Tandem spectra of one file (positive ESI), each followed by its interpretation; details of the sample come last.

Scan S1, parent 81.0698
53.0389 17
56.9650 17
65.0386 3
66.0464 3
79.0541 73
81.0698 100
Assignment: The ion is C6H9+. Elutes at 0.4 min.

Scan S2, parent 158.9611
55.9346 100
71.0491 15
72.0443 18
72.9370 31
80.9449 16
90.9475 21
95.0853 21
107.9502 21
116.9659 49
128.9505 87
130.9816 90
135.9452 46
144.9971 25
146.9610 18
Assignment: Likely inorganic or metal-containing ion. (p = 0.80). Elutes at 0.4 min.

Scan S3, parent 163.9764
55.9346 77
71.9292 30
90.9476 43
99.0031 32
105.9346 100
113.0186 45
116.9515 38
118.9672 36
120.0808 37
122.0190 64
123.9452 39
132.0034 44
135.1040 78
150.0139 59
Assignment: Likely inorganic or metal-containing ion. (p = 0.80). Elutes at 0.3 min.

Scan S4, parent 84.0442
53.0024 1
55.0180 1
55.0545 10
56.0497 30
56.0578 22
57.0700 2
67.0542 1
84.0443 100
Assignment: Ion C4H6NO+, likely [M+H]+ of C4H5NO; structure open. Elutes at 0.2 min.

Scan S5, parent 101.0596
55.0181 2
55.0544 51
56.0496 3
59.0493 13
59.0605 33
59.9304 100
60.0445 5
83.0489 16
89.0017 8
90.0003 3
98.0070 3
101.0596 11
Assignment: The ion is C5H9O2+. A better scan would help confirm this. Some main peaks are unassigned, so the spectrum may be mixed. Elutes at 0.2 min.

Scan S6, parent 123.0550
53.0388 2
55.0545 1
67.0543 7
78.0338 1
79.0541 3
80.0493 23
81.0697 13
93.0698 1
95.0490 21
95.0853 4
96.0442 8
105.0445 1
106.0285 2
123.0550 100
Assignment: Likely Nicotinamide, NC(=O)c1cccnc1 (C6H6N2O, [M+H]+). Elutes at 0.4 min.

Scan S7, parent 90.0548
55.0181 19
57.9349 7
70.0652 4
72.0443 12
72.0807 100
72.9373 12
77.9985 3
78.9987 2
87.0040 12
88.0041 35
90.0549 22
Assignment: Ion C3H8NO2+, likely [M+H]+ of C3H7NO2; structure open. Some main peaks are unassigned, so the spectrum may be mixed. Elutes at 0.2 min.

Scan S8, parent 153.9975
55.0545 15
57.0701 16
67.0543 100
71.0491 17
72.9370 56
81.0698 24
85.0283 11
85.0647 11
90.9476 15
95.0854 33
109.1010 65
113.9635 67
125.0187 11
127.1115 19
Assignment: Likely inorganic or metal-containing ion. A better scan would help confirm this. (p = 0.78). Elutes at 0.4 min.

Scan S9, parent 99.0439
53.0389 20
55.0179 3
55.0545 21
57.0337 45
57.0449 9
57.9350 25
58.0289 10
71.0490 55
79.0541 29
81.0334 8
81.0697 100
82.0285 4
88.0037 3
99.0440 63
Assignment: The ion is C5H7O2+. A better scan would help confirm this. Elutes at 0.2 min.

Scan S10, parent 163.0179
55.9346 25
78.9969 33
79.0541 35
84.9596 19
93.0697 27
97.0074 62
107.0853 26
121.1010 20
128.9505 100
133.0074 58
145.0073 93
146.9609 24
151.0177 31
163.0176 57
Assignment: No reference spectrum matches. No formula scored well. Losses from the precursor: H2O to 145.0073, CH2O to 133.0074. Elutes at 0.3 min.

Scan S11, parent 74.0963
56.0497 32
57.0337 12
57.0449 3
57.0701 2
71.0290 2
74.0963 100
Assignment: Best ion formula, uncertain: C4H12N+. Elutes at 0.2 min.

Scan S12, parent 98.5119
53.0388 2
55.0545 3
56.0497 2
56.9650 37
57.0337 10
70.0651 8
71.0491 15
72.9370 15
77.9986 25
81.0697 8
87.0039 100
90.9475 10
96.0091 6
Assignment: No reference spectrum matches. No formula scored well. Elutes at 0.4 min.

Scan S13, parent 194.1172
58.0653 26 C3H8N+
82.9331 2
107.0489 17 C7H7O+ (C4H9NO lost)
135.0437 99 C8H7O2+ (C3H9N lost)
141.9701 3
170.9728 2
194.1172 100 C11H16NO2+ precursor
Assignment: [M]+ of C11H16NO2; a weak lead is (4-carboxyphenyl)methyl-trimethylazanium, C[N+](C)(C)Cc1ccc(C(=O)O)cc1 or something close to it. (p = 0.52). Elutes at 0.3 min.
Ranked candidates for C11H16NO2 [M]+: 35% (4-carboxyphenyl)methyl-trimethylazanium, C[N+](C)(C)Cc1ccc(C(=O)O)cc1; 6% (3-carboxyphenyl)methyl-trimethylazanium, C[N+](C)(C)Cc1cccc(C(=O)O)c1; 59% other

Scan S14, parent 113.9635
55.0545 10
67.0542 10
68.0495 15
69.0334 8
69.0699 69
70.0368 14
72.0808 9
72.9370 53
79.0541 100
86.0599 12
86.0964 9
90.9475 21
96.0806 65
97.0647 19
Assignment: Probably not a sample metabolite as such: iron adduct ion, FeC2H4NO+. (p = 0.97). Elutes at 0.2 min.

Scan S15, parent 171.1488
55.0545 46 C4H7+
72.0443 92 C3H6NO+ (C6H13N lost)
79.0541 17 C6H7+ (C3H12N2O lost)
83.0490 16 C5H7O+ (C4H12N2 lost)
83.0854 32 C6H11+ (C3H8N2O lost)
87.0439 26
89.0707 87 C3H9N2O+ (C6H10 lost)
93.0697 22 C7H9+ (C2H10N2O lost)
99.0439 20
107.0853 21 C8H11+ (CH8N2O lost)
111.0802 24 C7H11O+ (C2H8N2 lost)
125.0958 55 C8H13O+ (CH6N2 lost)
153.0906 28
171.1489 100 C9H19N2O+ precursor
Assignment: Tentatively 3-Cyclohexyl-1,1-dimethylurea, CN(C)C(=O)NC1CCCCC1 (C9H18N2O, [M+H]+). (p = 0.55). Elutes at 0.4 min.
Ranked candidates for C9H18N2O [M+H]+: 55% 3-Cyclohexyl-1,1-dimethylurea, CN(C)C(=O)NC1CCCCC1; 5% N,N,4,4,6-pentamethyl-5,6-dihydro-1,3-oxazin-2-amine, CC1CC(C)(C)N=C(N(C)C)O1; 40% other

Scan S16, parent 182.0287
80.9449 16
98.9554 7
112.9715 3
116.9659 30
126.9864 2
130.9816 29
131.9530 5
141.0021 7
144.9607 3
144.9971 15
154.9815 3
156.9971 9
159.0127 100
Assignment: Likely inorganic or metal-containing ion. A better scan would help confirm this. (p = 0.78). Elutes at 0.3 min.

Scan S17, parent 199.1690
55.0545 59 C4H7+
69.0699 63 C5H9+
74.0964 100
79.0542 37 C6H7+
81.0698 45 C6H9+
83.0854 46 C6H11+
93.0698 44 C7H9+
95.0854 38 C7H11+
107.0854 37 C8H11+ (C4H12O2 lost)
130.9816 44
144.9973 77
168.9741 50
174.9844 37
184.9690 60
Assignment: The ion is C12H23O2+. (p = 0.99). Elutes at 0.3 min.

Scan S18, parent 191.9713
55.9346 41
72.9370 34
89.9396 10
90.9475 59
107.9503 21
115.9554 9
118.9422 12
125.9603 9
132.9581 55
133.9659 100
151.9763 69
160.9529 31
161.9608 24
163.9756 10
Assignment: Likely inorganic or metal-containing ion. (p = 0.80). Elutes at 0.3 min.

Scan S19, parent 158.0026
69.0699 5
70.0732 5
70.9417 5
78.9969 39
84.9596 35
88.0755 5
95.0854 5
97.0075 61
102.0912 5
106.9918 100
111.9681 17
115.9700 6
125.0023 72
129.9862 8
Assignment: Likely inorganic or metal-containing ion. A better scan would help confirm this. (p = 0.78). Elutes at 0.4 min.

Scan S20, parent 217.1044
55.0545 18 C4H7+
67.0542 8 C5H7+
69.0700 9 C5H9+
79.0542 9 C6H7+
97.1012 13 C7H13+
111.0439 8 C6H7O2+
125.0959 15 C8H13O+ (H5NaO4 lost)
128.9503 6
130.9814 10
144.9972 15
155.0699 10
171.0129 12
173.0809 9
217.1043 100 C8H18NaO5+ precursor
Assignment: Best ion formula, uncertain: C8H18NaO5+. The call may need more than this one scan. (p = 0.57). Elutes at 0.4 min.

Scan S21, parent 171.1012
55.0545 50 C4H7+
69.0699 17 C5H9+
72.0443 100
83.0490 15 C5H7O+ (C4H8O2 lost)
83.0854 35 C6H11+ (C3H4O3 lost)
87.0439 21 C4H7O2+ (C5H8O lost)
89.0708 87
93.0697 24 C7H9+ (C2H6O3 lost)
99.0439 21 C5H7O2+ (C4H8O lost)
107.0853 23 C8H11+ (CH2O2 + H2O lost)
111.0803 22 C7H11O+ (C2H4O2 lost)
125.0959 51 C8H13O+ (CH2O2 lost)
153.0908 26 C9H13O2+ (H2O lost)
171.1002 37 C9H15O3+ precursor
Assignment: Ion C9H15O3+, likely [M+H]+ of C9H14O3; structure open. (p = 0.80). Elutes at 0.4 min.

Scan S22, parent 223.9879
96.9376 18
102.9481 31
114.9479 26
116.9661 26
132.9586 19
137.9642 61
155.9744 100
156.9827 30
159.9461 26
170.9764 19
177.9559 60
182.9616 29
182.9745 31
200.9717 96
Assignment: Likely inorganic or metal-containing ion. (p = 0.80). Elutes at 0.4 min.

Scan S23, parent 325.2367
55.0545 59 C4H7+
57.0700 57 C4H9+
67.0542 57 C5H7+
69.0698 94 C5H9+
71.0854 56 C5H11+
81.0698 84 C6H9+
83.0855 59 C6H11+
93.0697 44 C7H9+
95.0854 61 C7H11+
97.1010 40 C7H13+
107.0853 32 C8H11+
109.1011 33 C8H13+
121.1011 40 C9H13+
293.2102 100 C18H29O3+ (CH4O lost)
Assignment: Tentatively the lipid FA 18:3;O2 methyl ester (C19H32O4, [M+H]+). (p = 0.63). Elutes at 0.1 min.

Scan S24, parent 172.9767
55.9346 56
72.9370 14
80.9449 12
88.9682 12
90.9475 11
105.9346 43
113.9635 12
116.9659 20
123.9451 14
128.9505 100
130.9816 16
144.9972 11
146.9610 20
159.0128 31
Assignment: Likely inorganic or metal-containing ion. (p = 0.80). Elutes at 0.3 min.

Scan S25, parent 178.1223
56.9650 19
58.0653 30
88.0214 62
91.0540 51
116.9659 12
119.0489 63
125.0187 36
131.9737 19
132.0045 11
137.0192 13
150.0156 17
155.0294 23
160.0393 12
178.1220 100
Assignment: Ion C11H16NO+, likely [M+H]+ of C11H15NO; structure open. Elutes at 0.3 min.

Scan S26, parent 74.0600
56.0497 44 C3H6N+ (H2O lost)
57.0337 15 C3H5O+ (NH3 lost)
57.0450 4
57.0701 2
74.0600 100 C3H8NO+ precursor
Assignment: Tentatively Aminoacetone, CC(=O)CN (C3H7NO, [M+H]+). (p = 0.52). Elutes at 0.3 min.
Ranked candidates for C3H7NO [M+H]+: 52% Aminoacetone, CC(=O)CN; 48% other

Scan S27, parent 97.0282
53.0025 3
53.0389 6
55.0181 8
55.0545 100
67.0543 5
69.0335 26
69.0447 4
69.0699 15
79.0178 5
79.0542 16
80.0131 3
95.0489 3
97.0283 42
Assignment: The ion is C5H5O2+. May be an in-source fragment. Some main peaks are unassigned, so the spectrum may be mixed. Elutes at 0.2 min.

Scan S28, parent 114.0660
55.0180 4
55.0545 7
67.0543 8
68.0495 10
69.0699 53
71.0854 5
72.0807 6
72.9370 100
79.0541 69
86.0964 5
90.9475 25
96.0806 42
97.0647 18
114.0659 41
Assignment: The ion is C4H8N3O+. Elutes at 0.4 min.

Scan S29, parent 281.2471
55.0545 46 C4H7+
57.0701 44 C4H9+
67.0543 61 C5H7+
69.0698 56 C5H9+
81.0697 76 C6H9+
83.0855 43 C6H11+
95.0853 71 C7H11+
109.1012 40 C8H13+
130.9815 48
144.9971 31
196.9039 42
210.9193 34
238.9512 58
267.0704 100
Assignment: The ion is C18H33O2+. Class: Fatty Acyls. (p = 1.00). Elutes at 0.3 min.

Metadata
Instrument: Q Exactive
Study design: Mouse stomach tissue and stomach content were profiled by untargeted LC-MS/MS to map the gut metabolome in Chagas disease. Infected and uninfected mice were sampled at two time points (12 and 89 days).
Run details: run type: blank; method: C8 reverse phase, positive ESI, Q Exactive Plus, ddMS2
Data set: Mice GIMap Stomach Positive
